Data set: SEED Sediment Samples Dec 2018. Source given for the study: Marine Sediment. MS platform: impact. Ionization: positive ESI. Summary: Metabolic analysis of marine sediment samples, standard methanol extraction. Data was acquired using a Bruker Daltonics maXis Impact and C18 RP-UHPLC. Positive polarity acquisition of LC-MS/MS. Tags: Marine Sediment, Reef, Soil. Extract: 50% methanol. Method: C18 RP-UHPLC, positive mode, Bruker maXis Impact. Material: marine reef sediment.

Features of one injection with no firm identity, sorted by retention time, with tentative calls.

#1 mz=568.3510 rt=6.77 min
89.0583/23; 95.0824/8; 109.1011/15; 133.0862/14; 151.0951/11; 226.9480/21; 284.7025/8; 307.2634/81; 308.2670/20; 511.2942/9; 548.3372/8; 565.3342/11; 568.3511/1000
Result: Small ions: 133.0862 C6H13O3+, 109.1011 C8H13+. Possible markers: 133.0862 (polyethylene glycol unit).

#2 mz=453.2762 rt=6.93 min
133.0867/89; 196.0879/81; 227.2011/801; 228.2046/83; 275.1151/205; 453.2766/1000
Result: Tentatively Repaglinide, CCOc1cc(CC(=O)NC(CC(C)C)c2ccccc2N2CCCCC2)ccc1C(=O)O (C27H36N2O4, [M+H]+). A better scan would help confirm this. Confidence 0.54.
Fragment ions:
  453.2766 = C27H37N2O4+ precursor
  275.1151 = C15H17NO4+•
  227.2011 = C14H27O2+
  196.0879 = C14H12O+•
Ranked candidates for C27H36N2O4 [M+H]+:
  Repaglinide, CCOc1cc(CC(=O)NC(CC(C)C)c2ccccc2N2CCCCC2)ccc1C(=O)O 0.54
  other 0.46

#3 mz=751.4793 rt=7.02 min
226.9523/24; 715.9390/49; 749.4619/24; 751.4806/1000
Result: Best ion formula, uncertain: C36H72NaO14+. A better scan would help confirm this.

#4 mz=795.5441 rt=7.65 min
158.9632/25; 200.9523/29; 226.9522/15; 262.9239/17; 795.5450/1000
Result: Best ion formula, uncertain: C39H80NaO14+. This ion alone may not settle the call.

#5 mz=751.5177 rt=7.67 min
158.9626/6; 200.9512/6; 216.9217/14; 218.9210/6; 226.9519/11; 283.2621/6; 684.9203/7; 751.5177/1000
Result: Best ion formula, uncertain: C37H76NaO13+. This ion alone may not settle the call.

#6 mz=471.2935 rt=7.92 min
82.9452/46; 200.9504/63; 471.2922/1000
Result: Best ion formula, uncertain: C25H43O8+. A better scan would help confirm this.

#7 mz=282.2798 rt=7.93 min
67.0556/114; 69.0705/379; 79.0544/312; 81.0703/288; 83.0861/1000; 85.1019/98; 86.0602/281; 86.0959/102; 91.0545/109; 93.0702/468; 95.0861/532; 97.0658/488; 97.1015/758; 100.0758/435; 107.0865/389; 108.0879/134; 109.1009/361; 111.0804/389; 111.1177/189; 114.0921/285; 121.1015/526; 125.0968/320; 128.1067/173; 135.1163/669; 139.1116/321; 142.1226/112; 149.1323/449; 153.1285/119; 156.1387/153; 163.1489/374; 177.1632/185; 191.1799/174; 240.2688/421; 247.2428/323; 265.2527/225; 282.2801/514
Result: A weak lead: FA 18:1 amide, C18H35NO, [M+H]+. Confidence 0.51.
Fragment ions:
  282.2801 = C18H36NO+ precursor
  265.2527 = C18H33O+ (NH3 lost)
  240.2688 = C16H34N+ (C2H2O lost)
  156.1387 = C9H18NO+ (C9H18 lost)
  149.1323 = C11H17+ (C7H19NO lost)
  142.1226 = C8H16NO+ (C10H20 lost)
  139.1116 = C9H15O+ (C9H21N lost)
  135.1163 = C10H15+ (C8H21NO lost)
  128.1067 = C7H14NO+ (C11H22 lost)
  125.0968 = C8H13O+ (C10H23N lost)
  121.1015 = C9H13+ (C9H23NO lost)
  114.0921 = C6H12NO+ (C12H24 lost)
  111.0804 = C7H11O+ (C11H25N lost)
  109.1009 = C8H13+ (C10H23NO lost)
  100.0758 = C5H10NO+ (C13H26 lost)
  97.1015 = C7H13+ (C11H23NO lost)
  95.0861 = C7H11+ (C11H25NO lost)
  93.0702 = C7H9+ (C11H27NO lost)
  91.0545 = C7H7+ (C11H29NO lost)
  86.0959 = C5H12N+ (C13H24O lost)
  86.0602 = C4H8NO+ (C14H28 lost)
  85.1019 = C6H13+ (C12H23NO lost)
  83.0861 = C6H11+ (C12H25NO lost)
  81.0703 = C6H9+
  79.0544 = C6H7+
  69.0705 = C5H9+

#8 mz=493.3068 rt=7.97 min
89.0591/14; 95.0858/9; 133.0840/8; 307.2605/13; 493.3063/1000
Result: Best ion formula, uncertain: C30H41N2O4+. A better scan would help confirm this. Confidence 0.70.
Fragment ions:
  493.3063 = C30H41N2O4+ precursor
  95.0858 = C7H11+

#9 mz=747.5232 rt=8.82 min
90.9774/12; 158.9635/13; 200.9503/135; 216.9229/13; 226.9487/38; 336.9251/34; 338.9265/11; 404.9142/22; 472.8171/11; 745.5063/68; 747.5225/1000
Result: Best ion formula, uncertain: C38H76NaO12+. A better scan would help confirm this.

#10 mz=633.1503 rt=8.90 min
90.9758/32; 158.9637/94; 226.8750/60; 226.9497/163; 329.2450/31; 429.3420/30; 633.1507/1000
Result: Best ion formula, uncertain: C33H31Cl2N4O3S+. A better scan would help confirm this.

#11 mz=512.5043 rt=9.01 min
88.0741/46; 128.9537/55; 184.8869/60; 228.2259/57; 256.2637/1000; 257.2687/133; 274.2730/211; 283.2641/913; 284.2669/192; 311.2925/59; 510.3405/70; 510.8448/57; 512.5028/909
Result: The ion is C32H66NO3+. A better scan would help confirm this.

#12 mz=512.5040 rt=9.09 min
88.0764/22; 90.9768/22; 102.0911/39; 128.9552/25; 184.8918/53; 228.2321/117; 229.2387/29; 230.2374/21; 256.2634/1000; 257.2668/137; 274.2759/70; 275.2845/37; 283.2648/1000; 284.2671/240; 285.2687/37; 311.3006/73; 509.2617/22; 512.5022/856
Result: The ion is C32H66NO3+. A better scan would help confirm this.

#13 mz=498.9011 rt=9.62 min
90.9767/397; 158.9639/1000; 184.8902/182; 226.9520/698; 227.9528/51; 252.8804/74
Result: Probably not a sample metabolite as such: salt cluster ion, C7H3O10F6Na6+. Confidence 0.96.

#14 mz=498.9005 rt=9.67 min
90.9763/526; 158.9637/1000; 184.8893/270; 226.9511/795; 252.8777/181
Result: Reads as inorganic or metal-containing ion. Confidence 0.80.

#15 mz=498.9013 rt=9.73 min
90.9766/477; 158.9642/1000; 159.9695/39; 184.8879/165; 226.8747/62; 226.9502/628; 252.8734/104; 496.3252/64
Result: Probably not a sample metabolite as such: salt cluster ion, C7H3O10F6Na6+. Confidence 0.96.

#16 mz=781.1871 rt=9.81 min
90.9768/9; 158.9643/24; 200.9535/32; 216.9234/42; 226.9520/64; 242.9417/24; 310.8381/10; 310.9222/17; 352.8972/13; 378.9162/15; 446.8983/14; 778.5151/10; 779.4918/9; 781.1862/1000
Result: Reads as siloxane background ion. A better scan would help confirm this. Confidence 0.89.
